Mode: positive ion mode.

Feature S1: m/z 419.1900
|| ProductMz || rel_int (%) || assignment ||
|| 81.070 || 5.8 || C6H9+ ||
|| 83.049 || 4.5 || C5H7O+ ||
|| 87.044 || 7.2 || C4H7O2+ ||
|| 93.070 || 6.2 || C7H9+ ||
|| 95.049 || 14.6 || C6H7O+ ||
|| 95.086 || 4.9 || C7H11+ ||
|| 97.065 || 6.5 || C6H9O+ ||
|| 99.044 || 5.7 || C5H7O2+ ||
|| 101.060 || 4.6 || C5H9O2+ ||
|| 107.085 || 5.2 || C8H11+ ||
|| 109.065 || 7.4 || C7H9O+ ||
|| 111.045 || 5.7 || C6H7O2+ ||
|| 111.081 || 5.3 || C7H11O+ ||
|| 145.101 || 4.0 || C11H13+ ||
|| 147.081 || 7.3 || C10H11O+ ||
|| 157.102 || 3.9 || C12H13+ ||
|| 159.117 || 3.5 || C12H15+ ||
|| 161.096 || 5.8 || C11H13O+ ||
|| 163.076 || 4.2 || C10H11O2+ ||
|| 173.095 || 4.1 ||  ||
|| 175.111 || 4.5 ||  ||
|| 177.091 || 6.5 || C11H13O2+ ||
|| 189.094 || 5.1 ||  ||
|| 205.095 || 3.9 ||  ||
|| 231.084 || 4.6 || C8H16NaO6+ ||
|| 239.109 || 5.7 ||  ||
|| 273.097 || 5.3 ||  ||
|| 316.250 || 8.4 ||  ||
|| 327.125 || 5.6 ||  ||
|| 338.132 || 5.5 ||  ||
|| 355.162 || 5.5 ||  ||
|| 384.140 || 5.8 ||  ||
|| 401.125 || 7.2 ||  ||
|| 401.172 || 8.8 ||  ||
|| 402.168 || 4.6 ||  ||
|| 419.190 || 100.0 || precursor ||
Interpretation: Ion formula probably C17H32NaO10+. Another ion of the same compound would help confirm this. (p = 0.60). tR 3.8 min.

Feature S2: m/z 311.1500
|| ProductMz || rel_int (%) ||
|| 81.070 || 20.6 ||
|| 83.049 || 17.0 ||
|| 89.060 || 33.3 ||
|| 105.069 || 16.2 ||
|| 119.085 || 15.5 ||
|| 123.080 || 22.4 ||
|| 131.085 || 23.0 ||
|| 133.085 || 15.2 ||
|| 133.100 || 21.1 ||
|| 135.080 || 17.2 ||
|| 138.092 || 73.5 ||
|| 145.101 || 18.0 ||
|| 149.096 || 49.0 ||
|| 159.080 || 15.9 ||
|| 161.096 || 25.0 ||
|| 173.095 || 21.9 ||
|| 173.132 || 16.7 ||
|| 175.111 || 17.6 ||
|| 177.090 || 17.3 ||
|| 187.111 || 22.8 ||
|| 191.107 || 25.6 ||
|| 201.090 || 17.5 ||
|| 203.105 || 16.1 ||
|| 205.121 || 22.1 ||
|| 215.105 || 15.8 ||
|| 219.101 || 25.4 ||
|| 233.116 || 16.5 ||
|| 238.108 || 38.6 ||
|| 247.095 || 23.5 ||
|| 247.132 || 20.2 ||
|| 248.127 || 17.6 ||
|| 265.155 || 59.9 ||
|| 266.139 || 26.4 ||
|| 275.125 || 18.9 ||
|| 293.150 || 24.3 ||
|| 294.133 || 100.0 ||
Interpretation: Mass differences fit C6H10O5 to 149.096. Small ions: 149.096 C10H13O+, 138.092 C8H12NO+, 89.060 C4H9O2+, 83.049 C5H7O+, 81.070 C6H9+. Possible markers: 89.060 (polyethylene glycol unit). tR 4.3 min.

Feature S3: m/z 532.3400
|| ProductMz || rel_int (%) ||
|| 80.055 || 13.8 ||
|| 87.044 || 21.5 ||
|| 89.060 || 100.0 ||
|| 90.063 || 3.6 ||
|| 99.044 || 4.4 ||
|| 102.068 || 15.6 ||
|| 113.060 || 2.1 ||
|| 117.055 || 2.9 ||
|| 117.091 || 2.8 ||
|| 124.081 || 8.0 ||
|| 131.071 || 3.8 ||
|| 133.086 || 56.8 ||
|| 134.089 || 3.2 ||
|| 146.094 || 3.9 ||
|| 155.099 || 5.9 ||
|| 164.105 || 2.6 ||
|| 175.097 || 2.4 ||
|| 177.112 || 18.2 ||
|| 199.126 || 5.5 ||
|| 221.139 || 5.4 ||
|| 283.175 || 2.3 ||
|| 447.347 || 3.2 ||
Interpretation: Tentative formulas, best first: C27H51NO7P+ (73% of fragment height). If right, neutral C27H50NO7P, [M+H]+. Assuming C27H51NO7P+: main product ions: 99.044 C5H7O2+, 87.044 C4H7O2+. tR 6.3 min.

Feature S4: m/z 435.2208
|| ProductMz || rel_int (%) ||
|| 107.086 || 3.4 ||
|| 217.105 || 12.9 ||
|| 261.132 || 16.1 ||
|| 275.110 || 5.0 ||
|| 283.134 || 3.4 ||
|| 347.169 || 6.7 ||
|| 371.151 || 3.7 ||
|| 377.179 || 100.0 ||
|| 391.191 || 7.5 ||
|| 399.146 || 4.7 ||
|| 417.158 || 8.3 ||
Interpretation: Tentative formulas, best first: C24H35O5S+ (73% of fragment height). If right, neutral C24H34O5S, [M+H]+. Assuming C24H35O5S+: fragment formulas: 377.179 C21H29O4S+, 347.169 C20H27O3S+, 275.110 C16H19O2S+, 261.132 C16H21OS+, 217.105 C14H17S+. tR 4.5 min.

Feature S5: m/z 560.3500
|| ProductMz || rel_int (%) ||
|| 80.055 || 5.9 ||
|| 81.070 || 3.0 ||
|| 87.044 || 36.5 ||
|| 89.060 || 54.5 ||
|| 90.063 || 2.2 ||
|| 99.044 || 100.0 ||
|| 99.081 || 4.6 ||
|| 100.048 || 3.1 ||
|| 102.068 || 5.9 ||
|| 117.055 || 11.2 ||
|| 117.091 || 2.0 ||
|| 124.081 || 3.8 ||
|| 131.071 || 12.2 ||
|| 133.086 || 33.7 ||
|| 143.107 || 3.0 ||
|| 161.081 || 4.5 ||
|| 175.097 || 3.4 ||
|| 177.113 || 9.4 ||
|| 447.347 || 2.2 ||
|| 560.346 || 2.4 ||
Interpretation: Small ions: 131.071 C6H11O3+, 117.055 C5H9O3+, 99.044 C5H7O2+, 89.060 C4H9O2+, 87.044 C4H7O2+. Possible markers: 89.060 (polyethylene glycol unit). tR 7.4 min.

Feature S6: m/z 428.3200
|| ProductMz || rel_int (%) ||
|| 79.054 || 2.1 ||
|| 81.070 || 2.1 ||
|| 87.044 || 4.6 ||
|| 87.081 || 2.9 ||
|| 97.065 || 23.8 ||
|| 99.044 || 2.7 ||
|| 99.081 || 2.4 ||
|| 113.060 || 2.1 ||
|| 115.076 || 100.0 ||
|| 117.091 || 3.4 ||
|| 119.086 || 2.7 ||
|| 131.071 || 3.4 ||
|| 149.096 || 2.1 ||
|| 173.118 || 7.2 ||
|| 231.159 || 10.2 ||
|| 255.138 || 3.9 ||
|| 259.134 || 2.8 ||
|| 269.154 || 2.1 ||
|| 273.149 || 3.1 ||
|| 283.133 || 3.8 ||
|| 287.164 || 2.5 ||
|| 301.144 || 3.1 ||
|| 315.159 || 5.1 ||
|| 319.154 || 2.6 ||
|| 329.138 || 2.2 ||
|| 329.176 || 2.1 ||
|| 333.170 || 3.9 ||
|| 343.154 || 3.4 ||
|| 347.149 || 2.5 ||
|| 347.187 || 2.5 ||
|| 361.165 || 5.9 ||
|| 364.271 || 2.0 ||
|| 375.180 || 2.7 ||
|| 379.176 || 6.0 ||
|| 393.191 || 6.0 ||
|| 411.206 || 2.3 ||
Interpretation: Tentative formulas, best first: C24H46NO3S+ (51% of fragment height). If right, neutral C24H45NO3S, [M+H]+. Assuming C24H46NO3S+: main product ions: 173.118 C9H17O3+, 115.076 C6H11O2+, 97.065 C6H9O+, 87.044 C4H7O2+. tR 7.9 min.

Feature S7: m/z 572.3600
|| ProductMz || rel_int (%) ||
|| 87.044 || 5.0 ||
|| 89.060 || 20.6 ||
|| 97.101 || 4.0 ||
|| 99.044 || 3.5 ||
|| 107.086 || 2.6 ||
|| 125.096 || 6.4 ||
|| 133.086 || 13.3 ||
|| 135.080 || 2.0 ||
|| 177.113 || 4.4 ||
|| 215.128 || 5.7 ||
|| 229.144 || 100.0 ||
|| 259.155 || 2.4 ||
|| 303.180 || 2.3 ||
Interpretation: Small ions: 125.096 C8H13O+, 89.060 C4H9O2+, 87.044 C4H7O2+. Possible markers: 89.060 (polyethylene glycol unit). Tentative formulas, best first: C33H50NO7+ (89% of fragment height). tR 8.0 min.

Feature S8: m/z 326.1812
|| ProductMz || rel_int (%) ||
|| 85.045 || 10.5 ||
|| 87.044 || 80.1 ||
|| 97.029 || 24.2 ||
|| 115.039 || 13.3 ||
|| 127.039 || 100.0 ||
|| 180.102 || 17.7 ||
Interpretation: Small ions: 115.039 C5H7O3+, 97.029 C5H5O2+, 87.044 C4H7O2+. tR 1.2 min.

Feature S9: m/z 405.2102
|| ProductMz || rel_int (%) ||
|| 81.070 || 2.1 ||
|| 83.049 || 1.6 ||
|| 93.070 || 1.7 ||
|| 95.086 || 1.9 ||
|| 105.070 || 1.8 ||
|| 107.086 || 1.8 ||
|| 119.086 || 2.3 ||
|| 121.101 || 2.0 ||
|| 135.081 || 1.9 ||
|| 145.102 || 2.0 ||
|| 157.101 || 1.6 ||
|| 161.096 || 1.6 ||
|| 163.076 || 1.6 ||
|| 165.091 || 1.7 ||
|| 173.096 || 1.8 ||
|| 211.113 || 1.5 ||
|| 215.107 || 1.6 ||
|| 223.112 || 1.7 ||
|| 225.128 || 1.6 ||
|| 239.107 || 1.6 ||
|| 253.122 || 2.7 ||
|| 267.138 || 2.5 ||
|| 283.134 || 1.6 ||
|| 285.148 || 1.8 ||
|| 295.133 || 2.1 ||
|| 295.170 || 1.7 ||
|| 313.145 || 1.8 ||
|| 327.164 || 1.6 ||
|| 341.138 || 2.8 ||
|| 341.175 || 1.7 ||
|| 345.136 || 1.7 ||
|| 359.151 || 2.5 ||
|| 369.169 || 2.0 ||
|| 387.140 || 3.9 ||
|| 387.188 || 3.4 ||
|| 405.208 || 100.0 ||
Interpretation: Ion formula C17H34NaO9+; adduct and structure open. Another ion of the same compound would help confirm this. tR 5.3 min.

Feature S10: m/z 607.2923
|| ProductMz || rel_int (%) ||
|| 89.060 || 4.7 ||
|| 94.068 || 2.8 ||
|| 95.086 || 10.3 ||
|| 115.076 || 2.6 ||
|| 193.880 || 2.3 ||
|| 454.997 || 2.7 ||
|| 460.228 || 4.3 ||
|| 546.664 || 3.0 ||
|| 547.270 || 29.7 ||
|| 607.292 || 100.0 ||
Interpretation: Small ions: 115.076 C6H11O2+, 95.086 C7H11+, 89.060 C4H9O2+. Possible markers: 89.060 (polyethylene glycol unit). Tentative formulas, best first: C36H39N4O5+ (69% of fragment height). tR 11.7 min.

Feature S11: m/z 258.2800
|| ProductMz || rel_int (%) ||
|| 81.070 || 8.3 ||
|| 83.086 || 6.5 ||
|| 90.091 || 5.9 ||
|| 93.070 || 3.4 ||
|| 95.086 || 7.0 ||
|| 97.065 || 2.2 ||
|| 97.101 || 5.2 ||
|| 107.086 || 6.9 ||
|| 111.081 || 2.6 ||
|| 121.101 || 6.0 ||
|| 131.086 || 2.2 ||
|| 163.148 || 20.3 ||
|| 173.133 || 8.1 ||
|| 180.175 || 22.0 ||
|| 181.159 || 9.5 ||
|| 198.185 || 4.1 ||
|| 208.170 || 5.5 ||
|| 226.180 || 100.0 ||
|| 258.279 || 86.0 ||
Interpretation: Small ions: 90.091 C4H12NO+. tR 9.1 min.

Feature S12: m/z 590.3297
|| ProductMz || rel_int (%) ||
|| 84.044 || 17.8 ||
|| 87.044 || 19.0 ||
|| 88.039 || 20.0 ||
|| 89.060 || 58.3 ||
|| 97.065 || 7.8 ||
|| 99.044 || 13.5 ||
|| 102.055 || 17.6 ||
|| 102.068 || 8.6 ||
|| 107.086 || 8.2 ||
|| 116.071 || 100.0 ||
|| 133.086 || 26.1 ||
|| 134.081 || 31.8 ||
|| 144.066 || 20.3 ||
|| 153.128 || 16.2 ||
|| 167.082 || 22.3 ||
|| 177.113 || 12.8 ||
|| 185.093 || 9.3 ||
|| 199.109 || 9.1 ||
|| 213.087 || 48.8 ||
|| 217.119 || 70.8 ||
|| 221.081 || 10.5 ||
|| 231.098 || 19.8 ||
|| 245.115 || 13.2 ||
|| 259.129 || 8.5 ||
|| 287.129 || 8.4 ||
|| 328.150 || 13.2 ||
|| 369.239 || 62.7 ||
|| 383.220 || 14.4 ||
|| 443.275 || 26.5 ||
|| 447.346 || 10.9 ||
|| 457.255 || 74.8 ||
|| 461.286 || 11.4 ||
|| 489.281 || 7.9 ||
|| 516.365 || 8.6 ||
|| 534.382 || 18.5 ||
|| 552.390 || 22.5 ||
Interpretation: Mass differences fit C5H7NO3 to 461.286. Small ions: 167.082 C8H11N2O2+, 153.128 C10H17O+, 144.066 C6H10NO3+, 134.081 C5H12NO3+, 116.071 C5H10NO2+, 107.086 C8H11+, 102.055 C4H8NO2+, 99.044 C5H7O2+, 97.065 C6H9O+, 89.060 C4H9O2+, 88.039 C3H6NO2+, 87.044 C4H7O2+, 84.044 C4H6NO+. Possible markers: 89.060 (polyethylene glycol unit), 84.044 (glutamate or glutamine fragment). Tentative formulas, best first: C27H48N3O11+ (89% of fragment height). tR 8.3 min.

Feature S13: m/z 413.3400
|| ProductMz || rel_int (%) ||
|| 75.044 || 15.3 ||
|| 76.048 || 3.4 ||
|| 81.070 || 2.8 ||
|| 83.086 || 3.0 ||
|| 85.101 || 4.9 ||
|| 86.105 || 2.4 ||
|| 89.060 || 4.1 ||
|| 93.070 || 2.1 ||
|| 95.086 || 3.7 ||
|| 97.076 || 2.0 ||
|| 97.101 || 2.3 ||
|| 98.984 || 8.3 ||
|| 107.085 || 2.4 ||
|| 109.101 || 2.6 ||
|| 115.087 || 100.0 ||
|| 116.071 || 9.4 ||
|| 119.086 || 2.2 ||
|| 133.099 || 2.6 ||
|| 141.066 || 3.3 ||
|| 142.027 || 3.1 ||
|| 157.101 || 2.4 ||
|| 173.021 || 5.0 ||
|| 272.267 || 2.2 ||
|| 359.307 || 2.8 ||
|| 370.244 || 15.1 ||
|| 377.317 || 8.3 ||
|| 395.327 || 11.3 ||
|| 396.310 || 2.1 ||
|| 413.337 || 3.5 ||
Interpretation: Small ions: 116.071 C5H10NO2+, 115.087 C5H11N2O+, 75.044 C3H7O2+. tR 9.6 min.

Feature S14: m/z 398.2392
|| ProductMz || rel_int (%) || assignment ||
|| 83.049 || 6.7 || C5H7O+ ||
|| 85.029 || 9.7 || C4H5O2+ ||
|| 85.065 || 6.6 || C5H9O+ ||
|| 87.044 || 6.1 || C4H7O2+ ||
|| 89.060 || 6.8 || C4H9O2+ ||
|| 97.029 || 20.2 || C5H5O2+ ||
|| 99.044 || 19.2 || C5H7O2+ ||
|| 109.028 || 6.8 || C6H5O2+ ||
|| 111.044 || 16.5 || C6H7O2+ ||
|| 113.059 || 8.0 || C6H9O2+ ||
|| 114.091 || 7.4 || C6H12NO+ ||
|| 116.071 || 59.3 || C5H10NO2+ ||
|| 127.039 || 20.4 || C6H7O3+ ||
|| 131.071 || 19.3 || C6H11O3+ ||
|| 141.055 || 20.3 || C7H9O3+ ||
|| 143.034 || 5.8 || C6H7O4+ ||
|| 159.065 || 6.3 || C7H11O4+ ||
|| 160.097 || 17.7 || C7H14NO3+ ||
|| 176.128 || 8.5 || C8H18NO3+ ||
|| 204.123 || 100.0 || C9H18NO4+ ||
|| 220.155 || 24.5 || C10H22NO4+ ||
|| 248.149 || 84.4 || C11H22NO5+ ||
|| 264.180 || 6.7 || C12H26NO5+ ||
|| 289.093 || 5.7 ||  ||
|| 292.178 || 32.2 ||  ||
|| 317.103 || 7.1 ||  ||
|| 327.122 || 7.7 ||  ||
|| 335.114 || 18.1 ||  ||
|| 345.096 || 8.0 ||  ||
|| 345.133 || 9.6 ||  ||
|| 362.126 || 9.1 ||  ||
|| 363.113 || 22.5 ||  ||
|| 370.244 || 17.2 || C16H36NO8+ (loss of CO) ||
|| 380.230 || 30.2 ||  ||
|| 381.119 || 9.3 ||  ||
|| 381.162 || 8.1 ||  ||
Interpretation: Likely formula C17H35NO9 ([M+H]+, ion C17H36NO9+). (p = 0.90). tR 3.4 min.
Candidates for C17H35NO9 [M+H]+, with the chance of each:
12% O=CN(CCOCCOCCOCCO)CCOCCOCCOCCO (in silico)
88% not listed

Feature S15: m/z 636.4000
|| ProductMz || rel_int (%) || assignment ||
|| 85.101 || 18.2 || C6H13+ ||
|| 87.044 || 5.0 || C4H7O2+ ||
|| 89.060 || 100.0 || C4H9O2+ ||
|| 97.101 || 5.2 || C7H13+ ||
|| 111.117 || 5.1 || C8H15+ ||
|| 117.091 || 8.4 || C6H13O2+ ||
|| 133.086 || 57.7 ||  ||
|| 177.112 || 24.4 || C8H17O4+ ||
|| 221.139 || 4.5 || C10H21O5+ ||
|| 257.249 || 12.5 || C16H33O2+ ||
|| 283.174 || 4.1 ||  ||
|| 301.274 || 8.9 || C18H37O3+ ||
|| 371.230 || 9.1 ||  ||
|| 447.346 || 6.1 ||  ||
|| 495.390 || 2.1 ||  ||
|| 539.417 || 44.6 || C28H59O9+ (loss of H3NO3S) ||
|| 556.443 || 22.2 ||  ||
Interpretation: Likely CCCCCCCCCCCCOCCOCCOCCOCCOCCOCCOCCOCCOS(=O)(=O)O or a close isomer (C28H58O12S, [M+NH4]+). (p = 0.72). tR 12.0 min.
Candidates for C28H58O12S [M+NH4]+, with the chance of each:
72% CCCCCCCCCCCCOCCOCCOCCOCCOCCOCCOCCOCCOS(=O)(=O)O
28% not listed

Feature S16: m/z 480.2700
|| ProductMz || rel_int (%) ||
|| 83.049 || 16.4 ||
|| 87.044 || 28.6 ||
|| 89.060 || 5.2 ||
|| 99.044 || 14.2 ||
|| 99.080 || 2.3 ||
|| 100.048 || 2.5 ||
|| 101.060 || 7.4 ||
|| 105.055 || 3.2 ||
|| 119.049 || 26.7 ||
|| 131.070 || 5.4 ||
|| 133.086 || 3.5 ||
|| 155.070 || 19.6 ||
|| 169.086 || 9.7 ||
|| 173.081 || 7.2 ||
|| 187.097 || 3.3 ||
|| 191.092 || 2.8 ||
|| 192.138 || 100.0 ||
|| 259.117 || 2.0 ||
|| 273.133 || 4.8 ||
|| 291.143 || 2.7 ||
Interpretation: Small ions: 173.081 C8H13O4+, 169.086 C9H13O3+, 155.070 C8H11O3+, 131.070 C6H11O3+, 101.060 C5H9O2+, 99.044 C5H7O2+, 89.060 C4H9O2+, 87.044 C4H7O2+, 83.049 C5H7O+. tR 7.8 min.

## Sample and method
Source given for the study: environmental samples
MS platform: Q Exactive
Material: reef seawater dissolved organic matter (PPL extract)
Setting: coral reef, Moorea
Extract: solid-phase extraction (PPL)
Project: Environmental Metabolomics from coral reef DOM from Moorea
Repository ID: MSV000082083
